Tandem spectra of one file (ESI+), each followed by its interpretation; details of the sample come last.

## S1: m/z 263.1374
103.0555 | 20 (C8H7+); 104.0597 | 9; 107.0500 | 15 (C7H7O+); 116.0669 | 14; 119.0477 | 9 (C8H7O+); 120.0801 | 100 (C8H10N+); 131.0900 | 10; 139.0439 | 9; 147.0388 | 8; 158.0847 | 9; 160.0702 | 9; 161.0941 | 8 (C11H13O+); 170.9943 | 9; 171.0790 | 9 (C12H11O+ (loss of C2H8N2O2)); 177.1514 | 8; 198.9141 | 7; 202.1126 | 8; 216.0209 | 8; 216.9169 | 7; 227.0241 | 9; 246.0805 | 8; 247.1212 | 8
Result: Tentative composition C14H19N2O3+. tR 183 s.

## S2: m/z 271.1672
105.0709 | 22 (C8H9+); 107.0490 | 12 (C7H7O+); 115.0544 | 34 (C9H7+); 117.0696 | 16 (C9H9+); 128.0614 | 31; 129.0692 | 43 (C10H9+); 131.0840 | 29 (C10H11+); 133.1040 | 14; 141.0695 | 100 (C11H9+); 143.0838 | 26 (C11H11+); 153.0683 | 18 (C12H9+); 154.0764 | 42; 155.0841 | 59 (C12H11+); 156.0893 | 14; 157.0999 | 14 (C12H13+); 167.0854 | 26 (C13H11+); 169.1007 | 49 (C13H13+); 179.0833 | 20; 182.1082 | 14; 183.1168 | 16 (C14H15+ (loss of C4H8O2)); 184.1213 | 12; 211.1460 | 20 (C16H19+ (loss of C2H4O2))
Result: Tentative composition C18H23O2+. tR 384 s.

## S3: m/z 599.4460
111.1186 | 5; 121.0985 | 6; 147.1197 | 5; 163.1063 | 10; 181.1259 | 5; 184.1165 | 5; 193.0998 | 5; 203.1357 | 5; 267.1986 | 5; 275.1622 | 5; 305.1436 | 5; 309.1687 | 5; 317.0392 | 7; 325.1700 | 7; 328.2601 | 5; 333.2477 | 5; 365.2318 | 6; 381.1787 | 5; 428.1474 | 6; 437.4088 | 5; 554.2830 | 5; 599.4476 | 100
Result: Tentative composition C32H64NaO8+. This ion alone may not settle the call. tR 437 s.

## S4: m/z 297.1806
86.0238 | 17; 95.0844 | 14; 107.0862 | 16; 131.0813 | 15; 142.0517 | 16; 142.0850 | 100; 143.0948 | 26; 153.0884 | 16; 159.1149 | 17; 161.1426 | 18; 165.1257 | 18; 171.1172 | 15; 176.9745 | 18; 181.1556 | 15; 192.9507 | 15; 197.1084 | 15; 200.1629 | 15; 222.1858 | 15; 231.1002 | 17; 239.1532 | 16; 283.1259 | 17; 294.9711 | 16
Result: Tentative composition C18H26NaO2+. This ion alone may not settle the call. Some main peaks are unassigned, so the spectrum may be mixed. tR 434 s.

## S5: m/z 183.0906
96.0900 | 7; 97.9699 | 6; 98.0960 | 6; 101.9519 | 9; 106.0791 | 6; 107.0056 | 6; 107.0838 | 7; 114.0436 | 8; 115.0546 | 53 (C9H7+ (loss of C3H4N2)); 128.0612 | 14; 129.0686 | 27 (C10H9+ (loss of C2H2N2)); 136.0161 | 6; 140.0508 | 16 (C10H6N+ (loss of C2H5N)); 141.0561 | 12; 143.0626 | 11; 152.0309 | 7; 152.9451 | 7; 167.0599 | 24 (C11H7N2+ (loss of CH4)); 168.0670 | 100; 169.0708 | 11; 181.0762 | 10; 183.0910 | 95 (C12H11N2+ precursor)
Result: C12H11N2+; most likely C12H10N2 as [M+H]+. No structure assigned. tR 181 s.
Possible structures for C12H10N2 [M+H]+ (probability): Harman, Cc1nccc2c1[nH]c1ccccc12, p=0.34; Marinoquinoline J, Cn1cc2nccc-2c2ccccc21, p=0.09; 2-methyl-1H-pyrrolo[2,3-f]quinoline, Cc1cc2ccc3ncccc3c2[nH]1, p=0.06; Marinoquinoline A, Cc1nc2ccccc2c2cc[nH]c12, p=0.05; none of these, p=0.46

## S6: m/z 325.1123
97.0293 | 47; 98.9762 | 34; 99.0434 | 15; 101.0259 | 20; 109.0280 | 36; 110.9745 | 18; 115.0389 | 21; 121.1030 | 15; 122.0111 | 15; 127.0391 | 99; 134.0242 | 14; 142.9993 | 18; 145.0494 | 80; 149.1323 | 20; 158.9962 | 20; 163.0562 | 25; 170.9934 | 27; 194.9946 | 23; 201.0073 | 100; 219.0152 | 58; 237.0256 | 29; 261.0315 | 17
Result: Tentative composition C12H21O10+. Some main peaks are unassigned, so the spectrum may be mixed. tR 341 s.

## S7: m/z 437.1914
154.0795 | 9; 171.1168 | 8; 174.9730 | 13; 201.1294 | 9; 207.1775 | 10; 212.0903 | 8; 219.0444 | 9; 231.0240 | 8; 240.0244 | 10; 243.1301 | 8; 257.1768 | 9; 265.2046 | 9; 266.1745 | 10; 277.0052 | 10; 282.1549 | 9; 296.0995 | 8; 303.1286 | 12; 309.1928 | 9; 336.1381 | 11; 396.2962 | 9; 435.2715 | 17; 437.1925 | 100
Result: Tentative composition C24H30NaO6+. This ion alone may not settle the call. tR 340 s.

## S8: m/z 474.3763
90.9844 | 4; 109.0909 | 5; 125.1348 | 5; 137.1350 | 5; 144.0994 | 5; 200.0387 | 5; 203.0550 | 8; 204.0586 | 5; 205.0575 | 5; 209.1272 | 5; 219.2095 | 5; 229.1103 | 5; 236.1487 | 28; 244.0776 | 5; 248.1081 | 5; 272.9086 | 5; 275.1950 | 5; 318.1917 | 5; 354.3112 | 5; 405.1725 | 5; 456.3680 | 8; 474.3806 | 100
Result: Tentative composition C26H52NO6+. A better scan would help confirm this. tR 388 s.

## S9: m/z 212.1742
91.0557 | 12 (C7H7+); 98.0750 | 15; 102.9684 | 11; 107.0921 | 11; 109.1005 | 50 (C8H13+); 110.0782 | 11; 110.1035 | 10; 114.1309 | 17; 119.0441 | 12; 125.1169 | 10; 126.1271 | 28 (C8H16N+ (loss of C3H6N2O)); 135.1201 | 14; 142.0797 | 11; 143.0801 | 10; 144.1008 | 13; 146.0616 | 12; 150.1449 | 10; 152.1427 | 100 (C10H18N+ (loss of CH4N2O)); 153.1419 | 16; 154.1346 | 17; 170.1544 | 20 (C10H20NO+ (loss of CH2N2)); 212.1745 | 40 (C11H22N3O+ precursor)
Result: Tentative composition C11H22N3O+. A better scan would help confirm this. tR 220 s.
Possible structures for C11H21N3O [M+H]+ (probability): 6-epi-monanchorin, CCCCCC1OC2CCC1NC(=N)N2, p=0.22; 5-pentyl-9-oxa-2,4-diazabicyclo[4.2.1]non-2-en-3-amine, CCCCCC1N=C(N)NC2CCC1O2, p=0.07; none of these, p=0.71

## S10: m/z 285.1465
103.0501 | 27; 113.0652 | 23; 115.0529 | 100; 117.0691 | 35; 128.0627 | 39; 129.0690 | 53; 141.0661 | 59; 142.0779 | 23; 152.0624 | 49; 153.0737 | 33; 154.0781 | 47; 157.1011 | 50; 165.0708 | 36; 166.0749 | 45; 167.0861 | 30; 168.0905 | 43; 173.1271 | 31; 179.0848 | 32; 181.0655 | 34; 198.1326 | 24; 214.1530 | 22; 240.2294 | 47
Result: Tentative composition C18H21O3+. A better scan would help confirm this. Some main peaks are unassigned, so the spectrum may be mixed. tR 306 s.

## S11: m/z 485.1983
117.0721 | 13; 148.9548 | 14; 156.0769 | 18; 195.0573 | 21; 209.0804 | 46 (C11H13O4+); 213.0710 | 20; 274.0438 | 17; 281.0942 | 23; 285.9585 | 16; 295.1153 | 100; 296.1114 | 32; 299.1082 | 38; 300.1093 | 15; 323.0959 | 22; 351.1562 | 15; 381.1515 | 51; 382.1601 | 16; 385.1414 | 21 (C16H26NaO9+); 418.6911 | 13; 423.2249 | 14; 456.1263 | 14; 485.2010 | 44 (C21H34NaO11+ precursor)
Result: C21H34NaO11+; most likely C21H34O11 as [M+Na]+. No structure assigned. A better scan would help confirm this. tR 302 s.
Possible structures for C21H34O11 [M+Na]+ (probability): COC(=O)CC(C)OC(=O)CC(C)OC(=O)CC(C)OC(=O)CC(C)OC(=O)CC(C)O (in silico), p=0.17; none of these, p=0.83

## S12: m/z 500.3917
95.0882 | 4; 111.1186 | 3; 131.0651 | 3; 144.1023 | 3 (C7H14NO2+); 159.1137 | 4; 171.1196 | 3; 201.1595 | 3; 221.1083 | 3; 236.1486 | 69 (C10H22NO5+); 237.1528 | 7; 238.1539 | 5; 257.1961 | 3; 377.3029 | 3; 427.3117 | 3; 438.3832 | 4; 442.4010 | 3; 482.3841 | 28 (C28H52NO5+ (loss of H2O)); 483.3885 | 7; 484.3909 | 4; 497.3598 | 12; 498.3647 | 16; 500.3937 | 100 (C28H54NO6+ precursor)
Result: Tentative composition C28H54NO6+. A better scan would help confirm this. tR 404 s.

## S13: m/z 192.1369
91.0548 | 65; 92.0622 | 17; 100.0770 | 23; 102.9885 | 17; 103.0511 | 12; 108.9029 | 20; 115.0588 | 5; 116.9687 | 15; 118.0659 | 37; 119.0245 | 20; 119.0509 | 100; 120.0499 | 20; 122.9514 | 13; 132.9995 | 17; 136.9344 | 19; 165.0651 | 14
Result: C12H18NO+; most likely C12H17NO as [M+H]+. No structure assigned. Some main peaks are unassigned, so the spectrum may be mixed. tR 275 s.

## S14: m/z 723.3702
109.1002 | 4; 119.0825 | 4; 135.1149 | 4; 173.1326 | 4 (C13H17+); 185.0413 | 9; 231.1346 | 7; 264.9997 | 13; 329.0515 | 3; 373.2260 | 4; 391.0027 | 4; 423.3627 | 6; 424.3595 | 5; 446.3458 | 3; 463.3546 | 100; 464.3571 | 55; 465.3631 | 6; 481.3665 | 53; 482.3701 | 14; 483.3646 | 6; 625.4034 | 5 (C36H58NaO7+ (loss of H2O4S)); 643.4092 | 6; 721.3001 | 5
Result: C36H60NaO11S+; most likely C36H60O11S as [M+Na]+. No structure assigned. Class: Prenol lipids. tR 367 s.

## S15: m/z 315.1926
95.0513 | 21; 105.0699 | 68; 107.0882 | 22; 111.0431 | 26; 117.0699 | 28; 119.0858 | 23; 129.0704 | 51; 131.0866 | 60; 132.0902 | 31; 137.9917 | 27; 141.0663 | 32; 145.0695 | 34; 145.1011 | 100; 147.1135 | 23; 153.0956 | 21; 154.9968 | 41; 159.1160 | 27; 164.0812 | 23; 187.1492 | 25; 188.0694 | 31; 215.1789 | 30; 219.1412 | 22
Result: Tentative composition C20H27O3+. A better scan would help confirm this. Some main peaks are unassigned, so the spectrum may be mixed. tR 378 s.

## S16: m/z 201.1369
101.9470 | 17; 113.0228 | 9; 114.9734 | 10; 116.0633 | 8; 117.0547 | 9; 122.0307 | 8; 122.9503 | 8; 128.9884 | 9; 130.0642 | 100 (C9H8N+ (loss of C4H9N)); 131.0665 | 8; 140.9550 | 8; 143.0759 | 15; 144.0803 | 24 (C10H10N+ (loss of C3H7N)); 156.0774 | 14; 158.9702 | 9; 169.0739 | 9; 170.0903 | 9; 171.0890 | 27; 176.9770 | 9; 185.1064 | 24 (C12H13N2+ (loss of CH4)); 186.1134 | 42; 198.0589 | 8
Result: Tentative composition C13H17N2+. A better scan would help confirm this. tR 175 s.

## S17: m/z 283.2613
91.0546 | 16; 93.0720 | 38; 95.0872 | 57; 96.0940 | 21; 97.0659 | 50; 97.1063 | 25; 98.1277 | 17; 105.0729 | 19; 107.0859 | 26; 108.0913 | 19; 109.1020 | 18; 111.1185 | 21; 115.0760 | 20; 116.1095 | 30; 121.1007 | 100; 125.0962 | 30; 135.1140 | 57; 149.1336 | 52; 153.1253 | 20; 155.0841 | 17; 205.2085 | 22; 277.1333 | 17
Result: Tentative composition C18H35O2+. tR 505 s.

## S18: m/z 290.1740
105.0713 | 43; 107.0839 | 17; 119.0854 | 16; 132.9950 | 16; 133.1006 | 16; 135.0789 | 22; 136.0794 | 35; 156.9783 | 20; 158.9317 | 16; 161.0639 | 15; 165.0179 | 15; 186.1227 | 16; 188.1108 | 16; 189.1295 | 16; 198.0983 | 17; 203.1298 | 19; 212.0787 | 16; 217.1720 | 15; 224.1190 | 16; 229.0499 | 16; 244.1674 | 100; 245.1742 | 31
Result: Tentative composition C17H24NO3+. Some main peaks are unassigned, so the spectrum may be mixed. tR 304 s.

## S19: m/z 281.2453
91.0553 | 50 (C7H7+); 93.0715 | 59 (C7H9+); 95.0863 | 61 (C7H11+); 105.0703 | 100 (C8H9+); 107.0864 | 64 (C8H11+); 109.1002 | 73 (C8H13+); 111.0804 | 50 (C7H11O+); 111.1182 | 22 (C8H15+); 115.0526 | 26; 117.0658 | 40; 119.0846 | 51 (C9H11+); 121.1013 | 52 (C9H13+); 123.0797 | 22 (C8H11O+); 123.1171 | 32 (C9H15+); 133.1002 | 41 (C10H13+); 135.1174 | 48 (C10H15+); 137.0884 | 23; 147.1167 | 64 (C11H15+); 149.1331 | 20 (C11H17+); 161.1339 | 36; 170.1006 | 20; 190.1629 | 21
Result: Tentative composition C18H33O2+. tR 477 s.

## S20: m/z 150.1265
93.0675 | 4; 103.0535 | 3; 106.0672 | 2; 107.0743 | 4; 108.0832 | 2; 115.0570 | 2; 117.0573 | 3; 117.0714 | 2; 119.0726 | 2; 120.0823 | 18 (C8H10N+ (loss of C2H6)); 132.0834 | 2; 134.0334 | 3; 134.0966 | 48 (C9H12N+ (loss of CH4)); 135.1037 | 100; 136.1064 | 9; 137.1362 | 2; 139.0130 | 3; 148.1126 | 4; 150.1272 | 15 (C10H16N+ precursor)
Result: Tentative composition C10H16N+. A better scan would help confirm this. tR 426 s.

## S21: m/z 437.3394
105.0698 | 41 (C8H9+); 107.0861 | 55 (C8H11+); 119.0870 | 40 (C9H11+); 123.1164 | 37 (C9H15+); 133.1004 | 63 (C10H13+); 135.1163 | 66 (C10H15+); 147.1136 | 57; 149.1315 | 31 (C11H17+); 159.1143 | 38; 163.1426 | 39; 173.1325 | 35 (C13H17+); 177.1290 | 43; 185.1298 | 100 (C14H17+); 187.1487 | 36 (C14H19+); 199.1474 | 42 (C15H19+); 211.1508 | 43; 281.2275 | 33 (C21H29+); 283.2052 | 76 (C20H27O+); 285.2165 | 32; 297.2221 | 33 (C21H29O+); 335.2444 | 31; 419.3268 | 63 (C30H43O+ (loss of H2O))
Result: Tentative composition C30H45O2+. tR 461 s.

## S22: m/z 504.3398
104.1088 | 17; 105.0712 | 14 (C8H9+); 146.9809 | 12 (C2H5NaO4P+); 150.0695 | 7; 176.9926 | 11; 195.0030 | 28; 200.1020 | 7; 209.1156 | 8; 213.0438 | 8; 285.1482 | 9 (C11H26O6P+); 286.0799 | 8; 311.2594 | 9 (C19H35O3+); 346.1917 | 8; 368.1851 | 8; 424.3176 | 8 (C21H47NO5P+ (loss of C3H5NaO)); 440.2330 | 12; 445.2691 | 100 (C21H43NaO6P+ (loss of C3H9N)); 446.2704 | 21; 447.2656 | 15; 501.3936 | 26; 502.3961 | 20; 504.3458 | 13 (C24H52NNaO6P+ precursor)
Result: Tentatively the lipid LPC O-16:0 (C24H52NO6P, [M+Na]+). A better scan would help confirm this. tR 382 s.

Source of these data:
Species named by the depositors: Scleractinia
Acquired on: maXis
Preparation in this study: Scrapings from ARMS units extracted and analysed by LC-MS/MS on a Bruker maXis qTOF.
This injection: setting: coral reef with pH gradient, Papua New Guinea; method: maXis qTOF LC-MS; material: ARMS unit scrapings
Dataset: Papua New Guinea pH gradient ARMS
